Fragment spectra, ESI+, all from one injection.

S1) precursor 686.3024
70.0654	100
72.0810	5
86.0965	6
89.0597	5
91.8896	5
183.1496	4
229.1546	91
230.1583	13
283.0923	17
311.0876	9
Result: By mass alone: 86.0965 C5H12N+, 72.0810 C4H10N+, 70.0654 C4H8N+. Often a marker: 70.0654 (proline immonium); isomers are possible. No formula scored well. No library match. Retention time: 208 s.

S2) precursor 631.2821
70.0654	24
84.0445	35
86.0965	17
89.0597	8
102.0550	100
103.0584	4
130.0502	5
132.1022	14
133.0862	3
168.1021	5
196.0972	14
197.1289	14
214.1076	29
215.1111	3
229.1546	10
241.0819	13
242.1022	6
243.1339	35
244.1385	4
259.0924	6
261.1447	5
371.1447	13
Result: C27H43N4O13+; most likely C27H42N4O13 as [M+H]+. No structure assigned. Likely class: Carboxylic acids and derivatives. (p = 0.83). Retention time: 202 s.
Candidates for C27H42N4O13 [M+H]+, with the chance of each: 0.10 CC(C)CC(NC(=O)C(CCC(=O)O)NC(=O)C(CCC(=O)O)NC(=O)C(CC(C)C)NC(=O)C(=O)CCC(=O)O)C(=O)O (in silico) | 0.03 CCC(C)C(NC(=O)C(CCC(=O)O)NC(=O)C(CCC(=O)O)NC(=O)C(CC(C)C)NC(=O)C(=O)CCC(=O)O)C(=O)O (in silico) | 0.87 other
Fragment ions: 371.1447: C16H23N2O8+ | 261.1447: C11H21N2O5+ | 259.0924: C10H15N2O6+ | 243.1339: C11H19N2O4+ | 242.1022: C11H16NO5+ | 241.0819: C10H13N2O5+ | 229.1546: C11H21N2O3+ | 214.1076: C10H16NO4+ | 197.1289: C10H17N2O2+ | 196.0972: C10H14NO3+ | 168.1021: C9H14NO2+ | 132.1022: C6H14NO2+ | 130.0502: C5H8NO3+ | 102.0550: C4H8NO2+ | 89.0597: C4H9O2+ | 86.0965: C5H12N+ | 84.0445: C4H6NO+ | 70.0654: C4H8N+

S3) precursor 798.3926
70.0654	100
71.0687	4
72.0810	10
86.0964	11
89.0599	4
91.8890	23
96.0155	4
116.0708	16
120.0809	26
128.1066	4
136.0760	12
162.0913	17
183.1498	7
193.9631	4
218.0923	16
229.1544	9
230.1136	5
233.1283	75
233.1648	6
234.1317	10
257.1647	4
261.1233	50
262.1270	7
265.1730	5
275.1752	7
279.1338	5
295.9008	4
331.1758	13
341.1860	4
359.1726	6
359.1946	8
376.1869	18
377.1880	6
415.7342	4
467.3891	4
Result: By mass alone: 136.0760 C8H10NO+, 120.0809 C8H10N+, 116.0708 C5H10NO2+, 86.0964 C5H12N+, 72.0810 C4H10N+, 70.0654 C4H8N+. Often a marker: 120.0809 (phenylalanine immonium), 70.0654 (proline immonium); isomers are possible. No formula scored well. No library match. Retention time: 205 s.

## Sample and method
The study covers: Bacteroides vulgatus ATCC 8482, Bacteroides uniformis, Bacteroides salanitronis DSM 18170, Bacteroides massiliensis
Mass spectrometer: Q Exactive
Preparation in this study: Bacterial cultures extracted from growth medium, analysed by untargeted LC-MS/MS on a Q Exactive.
Treatment: no bile acids (control)
Material: bacterial culture
Time: 0 h
Strain: Lactobacillus johnsonii
Dataset: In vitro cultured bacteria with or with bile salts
Tags: Bile acids, Mono-culture
